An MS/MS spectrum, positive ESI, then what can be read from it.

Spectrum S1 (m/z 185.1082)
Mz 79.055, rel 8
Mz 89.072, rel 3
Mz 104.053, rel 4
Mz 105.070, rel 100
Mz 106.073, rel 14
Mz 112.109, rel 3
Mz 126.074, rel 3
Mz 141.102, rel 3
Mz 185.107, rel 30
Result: Likely formula C12H13N2 ([M]+, ion C12H13N2+). A better scan would help confirm this. It comes off at 0.8 min.
Ranked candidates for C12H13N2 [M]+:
- 1-[(3-methylphenyl)methyl]pyrazin-1-ium, Cc1cccc(C[n+]2ccncc2)c1: 0.43
- 1-[(4-methylphenyl)methyl]pyrazin-1-ium, Cc1ccc(C[n+]2ccncc2)cc1: 0.10
- 1-(2-phenylethyl)pyrazin-1-ium, c1ccc(CC[n+]2ccncc2)cc1: 0.03
- other: 0.44
Peak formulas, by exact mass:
- 185.107 = C12H13N2+ precursor
- 105.070 = C8H9+
- 79.055 = C6H7+

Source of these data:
Species named by the depositors: Escherichia coli
Acquired on: maXis 4G
Sample metadata: extract: solid-phase extraction, methanol eluate; material: culture supernatant; medium: tryptic soy broth
Dataset: AMG Bloom Attack
